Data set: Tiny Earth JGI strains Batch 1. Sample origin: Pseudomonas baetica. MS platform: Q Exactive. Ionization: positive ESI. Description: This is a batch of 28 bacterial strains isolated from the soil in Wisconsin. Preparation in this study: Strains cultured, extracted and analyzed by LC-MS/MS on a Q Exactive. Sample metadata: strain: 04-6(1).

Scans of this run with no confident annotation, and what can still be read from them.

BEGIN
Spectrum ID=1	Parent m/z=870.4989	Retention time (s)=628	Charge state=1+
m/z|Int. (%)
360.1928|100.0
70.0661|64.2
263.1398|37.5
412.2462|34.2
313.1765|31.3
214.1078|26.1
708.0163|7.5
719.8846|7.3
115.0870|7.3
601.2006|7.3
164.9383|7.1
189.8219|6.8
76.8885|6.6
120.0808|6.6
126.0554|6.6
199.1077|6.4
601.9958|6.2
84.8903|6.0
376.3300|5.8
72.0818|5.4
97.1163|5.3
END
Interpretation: Small ions: 126.0554 C6H8NO2+, 120.0808 C8H10N+, 115.0870 C5H11N2O+. No confident formula. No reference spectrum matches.

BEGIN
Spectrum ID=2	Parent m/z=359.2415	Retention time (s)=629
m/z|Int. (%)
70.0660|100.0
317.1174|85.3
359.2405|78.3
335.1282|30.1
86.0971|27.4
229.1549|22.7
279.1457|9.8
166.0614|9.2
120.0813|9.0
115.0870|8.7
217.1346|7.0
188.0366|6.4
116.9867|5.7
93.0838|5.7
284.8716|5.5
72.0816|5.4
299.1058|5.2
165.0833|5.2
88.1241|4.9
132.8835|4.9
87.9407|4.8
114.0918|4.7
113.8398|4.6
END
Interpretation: Small ions: 120.0813 C8H10N+, 115.0870 C5H11N2O+, 86.0971 C5H12N+. No confident formula. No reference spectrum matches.

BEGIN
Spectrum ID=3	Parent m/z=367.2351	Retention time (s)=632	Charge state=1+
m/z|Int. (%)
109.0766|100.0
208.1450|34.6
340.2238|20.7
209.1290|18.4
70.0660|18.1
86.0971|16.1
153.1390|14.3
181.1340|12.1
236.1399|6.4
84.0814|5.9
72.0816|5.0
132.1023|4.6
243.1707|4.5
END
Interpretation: Best ion formula, uncertain: C18H31N4O4+.
Fragment ions: 70.0660 C4H8N+; 72.0816 C4H10N+; 84.0814 C5H10N+; 86.0971 C5H12N+; 109.0766 C6H9N2+; 132.1023 C6H14NO2+; 153.1390 C9H17N2+; 181.1340 C10H17N2O+; 208.1450 C11H18N3O+; 209.1290 C11H17N2O2+; 236.1399 C12H18N3O2+; 243.1707 C12H23N2O3+; 340.2238 C17H30N3O4+

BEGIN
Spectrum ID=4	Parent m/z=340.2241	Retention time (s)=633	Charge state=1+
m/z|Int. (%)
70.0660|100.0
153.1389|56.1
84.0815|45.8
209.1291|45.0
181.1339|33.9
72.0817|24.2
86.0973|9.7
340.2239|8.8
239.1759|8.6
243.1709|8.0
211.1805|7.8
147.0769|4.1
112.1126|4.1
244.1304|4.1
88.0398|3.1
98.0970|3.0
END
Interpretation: Ion C17H30N3O4+, likely [M+H]+ of C17H29N3O4; structure open.
Fragment ions: 70.0660 C4H8N+; 72.0817 C4H10N+; 84.0815 C5H10N+; 86.0973 C5H12N+; 112.1126 C7H14N+; 147.0769 C5H11N2O3+; 153.1389 C9H17N2+; 181.1339 C10H17N2O+; 209.1291 C11H17N2O2+; 211.1805 C12H23N2O+; 239.1759 C13H23N2O2+; 243.1709 C12H23N2O3+; 244.1304 C10H18N3O4+; 340.2239 C17H30N3O4+ (precursor)

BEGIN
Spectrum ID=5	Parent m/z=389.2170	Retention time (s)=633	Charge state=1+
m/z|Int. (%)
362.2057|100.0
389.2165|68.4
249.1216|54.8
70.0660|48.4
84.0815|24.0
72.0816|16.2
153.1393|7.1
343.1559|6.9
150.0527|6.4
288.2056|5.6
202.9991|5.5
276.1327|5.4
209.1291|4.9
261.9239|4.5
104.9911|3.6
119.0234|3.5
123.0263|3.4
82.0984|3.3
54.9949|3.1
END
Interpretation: Ion C18H30N4NaO4+, likely [M+Na]+ of C18H30N4O4; structure open. Likely class: Carboxylic acids and derivatives.
Fragment ions: 70.0660 C4H8N+; 72.0816 C4H10N+; 84.0815 C5H10N+; 150.0527 C6H9NNaO2+; 153.1393 C9H17N2+; 209.1291 C11H17N2O2+; 249.1216 C11H18N2NaO3+; 276.1327 C12H19N3NaO3+; 288.2056 C15H27N3NaO+; 362.2057 C17H29N3NaO4+; 389.2165 C18H30N4NaO4+ (precursor)

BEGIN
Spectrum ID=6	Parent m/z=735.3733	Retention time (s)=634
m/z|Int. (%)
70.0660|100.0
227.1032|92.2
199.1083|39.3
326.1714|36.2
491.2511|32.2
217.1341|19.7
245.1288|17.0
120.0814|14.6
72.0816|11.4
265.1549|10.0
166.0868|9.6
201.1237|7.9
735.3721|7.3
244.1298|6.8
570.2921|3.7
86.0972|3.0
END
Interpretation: Ion C38H51N6O9+, likely [M+H]+ of C38H50N6O9; structure open.
Fragment ions: 70.0660 C4H8N+; 72.0816 C4H10N+; 120.0814 C8H10N+; 166.0868 C9H12NO2+; 199.1083 C9H15N2O3+; 201.1237 C9H17N2O3+; 217.1341 C13H17N2O+; 227.1032 C10H15N2O4+; 244.1298 C10H18N3O4+; 245.1288 C14H17N2O2+; 265.1549 C14H21N2O3+; 326.1714 C15H24N3O5+; 491.2511 C24H35N4O7+; 735.3721 C38H51N6O9+ (precursor)

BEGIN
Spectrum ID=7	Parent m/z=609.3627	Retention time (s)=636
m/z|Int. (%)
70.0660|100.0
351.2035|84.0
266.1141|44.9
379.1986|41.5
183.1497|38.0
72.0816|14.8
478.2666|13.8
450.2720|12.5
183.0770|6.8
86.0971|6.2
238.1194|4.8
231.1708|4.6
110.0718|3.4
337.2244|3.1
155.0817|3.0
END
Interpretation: Ion C29H49N6O8+, likely [M+H]+ of C29H48N6O8; structure open.
Fragment ions: 70.0660 C4H8N+; 72.0816 C4H10N+; 86.0971 C5H12N+; 183.0770 C8H11N2O3+; 183.1497 C10H19N2O+; 231.1708 C11H23N2O3+; 238.1194 C11H16N3O3+; 266.1141 C12H16N3O4+; 379.1986 C18H27N4O5+; 450.2720 C22H36N5O5+; 478.2666 C23H36N5O6+

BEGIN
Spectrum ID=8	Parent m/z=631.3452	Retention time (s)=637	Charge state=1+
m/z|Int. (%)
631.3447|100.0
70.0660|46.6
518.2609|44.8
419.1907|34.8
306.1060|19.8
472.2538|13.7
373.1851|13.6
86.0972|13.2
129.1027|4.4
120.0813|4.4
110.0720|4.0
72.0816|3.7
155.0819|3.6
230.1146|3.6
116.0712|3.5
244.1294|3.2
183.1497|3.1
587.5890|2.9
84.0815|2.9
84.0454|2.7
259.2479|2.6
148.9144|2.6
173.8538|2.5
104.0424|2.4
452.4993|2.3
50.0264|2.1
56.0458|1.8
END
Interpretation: Best ion formula, uncertain: C29H48N6NaO8+. This ion alone may not settle the call.
Fragment ions: 70.0660 C4H8N+; 72.0816 C4H10N+; 84.0454 C4H6NO+; 84.0815 C5H10N+; 86.0972 C5H12N+; 110.0720 C5H8N3+; 116.0712 C5H10NO2+; 120.0813 C8H10N+; 129.1027 C6H13N2O+; 155.0819 C7H11N2O2+; 183.1497 C10H19N2O+; 230.1146 C9H16N3O4+; 244.1294 C10H18N3O4+; 306.1060 C9H16N5O7+; 472.2538 C22H35N5NaO5+; 518.2609 C23H37N5NaO7+; 631.3447 C29H48N6NaO8+ (precursor)

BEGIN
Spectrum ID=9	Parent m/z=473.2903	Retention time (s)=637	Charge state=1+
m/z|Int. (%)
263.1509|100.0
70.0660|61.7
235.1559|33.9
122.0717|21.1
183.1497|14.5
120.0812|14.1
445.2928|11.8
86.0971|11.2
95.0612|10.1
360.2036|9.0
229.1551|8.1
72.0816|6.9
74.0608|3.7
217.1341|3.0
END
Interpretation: Small ions: 122.0717 C6H8N3+, 120.0812 C8H10N+, 95.0612 C5H7N2+, 86.0971 C5H12N+. No confident formula. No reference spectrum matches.

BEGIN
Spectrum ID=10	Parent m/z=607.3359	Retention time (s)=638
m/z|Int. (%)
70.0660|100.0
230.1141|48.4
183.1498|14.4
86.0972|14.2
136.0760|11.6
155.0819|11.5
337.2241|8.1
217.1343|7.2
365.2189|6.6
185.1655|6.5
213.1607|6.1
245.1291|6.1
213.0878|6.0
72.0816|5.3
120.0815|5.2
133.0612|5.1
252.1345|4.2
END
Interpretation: Small ions: 155.0819 C7H11N2O2+, 136.0760 C8H10NO+, 120.0815 C8H10N+, 86.0972 C5H12N+. No confident formula. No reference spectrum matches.

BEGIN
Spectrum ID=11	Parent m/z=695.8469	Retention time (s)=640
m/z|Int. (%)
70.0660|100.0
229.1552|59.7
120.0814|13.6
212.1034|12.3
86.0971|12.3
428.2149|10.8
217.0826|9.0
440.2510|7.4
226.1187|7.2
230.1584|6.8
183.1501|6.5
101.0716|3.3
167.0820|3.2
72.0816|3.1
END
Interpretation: Small ions: 120.0814 C8H10N+, 86.0971 C5H12N+. No confident formula. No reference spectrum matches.

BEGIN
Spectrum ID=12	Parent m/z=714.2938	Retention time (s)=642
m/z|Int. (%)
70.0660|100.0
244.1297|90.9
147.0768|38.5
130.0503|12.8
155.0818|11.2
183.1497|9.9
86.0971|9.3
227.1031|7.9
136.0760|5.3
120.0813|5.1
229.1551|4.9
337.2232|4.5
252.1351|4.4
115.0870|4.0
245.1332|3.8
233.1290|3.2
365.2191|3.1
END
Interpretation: Small ions: 155.0818 C7H11N2O2+, 147.0768 C5H11N2O3+, 136.0760 C8H10NO+, 130.0503 C5H8NO3+, 120.0813 C8H10N+, 86.0971 C5H12N+. No confident formula. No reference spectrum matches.

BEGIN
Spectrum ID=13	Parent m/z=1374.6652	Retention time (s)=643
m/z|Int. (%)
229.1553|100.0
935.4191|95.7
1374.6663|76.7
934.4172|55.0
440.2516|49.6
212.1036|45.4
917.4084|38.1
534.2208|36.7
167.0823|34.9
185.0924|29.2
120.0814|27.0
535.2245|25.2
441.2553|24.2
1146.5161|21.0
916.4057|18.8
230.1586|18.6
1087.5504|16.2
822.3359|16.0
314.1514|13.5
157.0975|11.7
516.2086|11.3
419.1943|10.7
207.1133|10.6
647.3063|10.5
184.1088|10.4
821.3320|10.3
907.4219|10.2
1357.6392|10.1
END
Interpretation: Neutral losses: NH3 to 1357.6392. Small ions: 167.0823 C8H11N2O2+, 157.0975 C7H13N2O2+, 120.0814 C8H10N+. No confident formula. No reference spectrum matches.

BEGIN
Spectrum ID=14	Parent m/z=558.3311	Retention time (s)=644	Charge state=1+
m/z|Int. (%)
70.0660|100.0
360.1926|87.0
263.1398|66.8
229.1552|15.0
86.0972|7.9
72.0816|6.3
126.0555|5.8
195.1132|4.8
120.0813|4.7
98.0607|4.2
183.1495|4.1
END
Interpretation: [M+H]+ of C29H43N5O6; a weak lead is CC(C)C(N)C(=O)NC(C(=O)N1CCCC1C(=O)N1CCCC1C(=O)NC(Cc1ccccc1)C(=O)O)C(C)C or something close to it. Likely class: Polypeptides.
Fragment ions: 70.0660 C4H8N+; 72.0816 C4H10N+; 86.0972 C5H12N+; 98.0607 C5H8NO+; 120.0813 C8H10N+; 126.0555 C6H8NO2+; 183.1495 C10H19N2O+; 195.1132 C10H15N2O2+; 229.1552 C11H21N2O3+; 263.1398 C14H19N2O3+; 360.1926 C19H26N3O4+
Candidates for C29H43N5O6 [M+H]+, with the chance of each: CC(C)C(N)C(=O)NC(C(=O)N1CCCC1C(=O)N1CCCC1C(=O)NC(Cc1ccccc1)C(=O)O)C(C)C (0.45); other (0.55)

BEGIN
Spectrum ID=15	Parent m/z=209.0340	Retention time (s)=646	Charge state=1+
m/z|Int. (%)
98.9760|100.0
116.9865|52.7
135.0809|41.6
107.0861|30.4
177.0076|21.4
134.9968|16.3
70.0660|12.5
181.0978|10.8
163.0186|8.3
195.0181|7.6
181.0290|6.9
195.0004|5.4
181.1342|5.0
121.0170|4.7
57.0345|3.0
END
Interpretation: Likely calcium adduct ion: CaC6H12NO3Na+.

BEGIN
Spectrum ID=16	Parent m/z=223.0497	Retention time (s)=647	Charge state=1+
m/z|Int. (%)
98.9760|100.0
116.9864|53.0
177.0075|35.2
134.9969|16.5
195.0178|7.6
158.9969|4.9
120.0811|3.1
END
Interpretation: Likely calcium adduct ion: CaC6H15O6+.

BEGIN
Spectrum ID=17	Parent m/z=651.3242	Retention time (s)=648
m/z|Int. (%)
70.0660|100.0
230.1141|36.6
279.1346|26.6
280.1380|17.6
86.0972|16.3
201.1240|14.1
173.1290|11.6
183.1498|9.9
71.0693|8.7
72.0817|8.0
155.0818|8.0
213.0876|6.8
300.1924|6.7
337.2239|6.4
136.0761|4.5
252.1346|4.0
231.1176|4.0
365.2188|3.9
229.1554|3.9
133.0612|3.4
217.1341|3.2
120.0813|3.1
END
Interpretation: Small ions: 173.1290 C8H17N2O2+, 155.0818 C7H11N2O2+, 86.0972 C5H12N+. No confident formula. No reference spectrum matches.

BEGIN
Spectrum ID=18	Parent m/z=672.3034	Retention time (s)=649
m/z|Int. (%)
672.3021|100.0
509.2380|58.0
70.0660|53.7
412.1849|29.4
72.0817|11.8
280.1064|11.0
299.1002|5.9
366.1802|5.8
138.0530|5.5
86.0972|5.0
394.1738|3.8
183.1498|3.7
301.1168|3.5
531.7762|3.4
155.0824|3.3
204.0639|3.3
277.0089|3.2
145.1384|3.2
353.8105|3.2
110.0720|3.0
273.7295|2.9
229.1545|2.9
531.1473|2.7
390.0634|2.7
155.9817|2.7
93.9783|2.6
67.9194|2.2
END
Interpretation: Small ions: 155.0824 C7H11N2O2+, 110.0720 C5H8N3+, 86.0972 C5H12N+. No confident formula. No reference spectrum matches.

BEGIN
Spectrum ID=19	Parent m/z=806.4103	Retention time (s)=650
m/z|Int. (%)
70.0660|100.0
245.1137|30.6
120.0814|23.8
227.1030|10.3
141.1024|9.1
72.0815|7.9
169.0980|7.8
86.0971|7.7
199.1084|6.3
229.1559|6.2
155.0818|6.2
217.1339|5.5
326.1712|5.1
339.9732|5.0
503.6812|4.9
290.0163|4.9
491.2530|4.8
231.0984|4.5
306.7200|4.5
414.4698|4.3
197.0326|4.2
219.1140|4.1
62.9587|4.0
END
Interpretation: [M+H]+ of C41H55N7O10; a weak lead is CC(N)C(=O)N1CCCC1C(=O)NC(Cc1ccccc1)C(=O)N1CCCC1C(=O)NC(CCC(=O)O)C(=O)NC(C(=O)NC(Cc1ccccc1)C(=O)O)C(C)C or something close to it.
Fragment ions: 70.0660 C4H8N+; 72.0815 C4H10N+; 86.0971 C5H12N+; 120.0814 C8H10N+; 141.1024 C7H13N2O+; 155.0818 C7H11N2O2+; 169.0980 C8H13N2O2+; 199.1084 C9H15N2O3+; 217.1339 C13H17N2O+; 219.1140 C12H15N2O2+; 227.1030 C10H15N2O4+; 229.1559 C11H21N2O3+; 231.0984 C9H15N2O5+; 245.1137 C10H17N2O5+
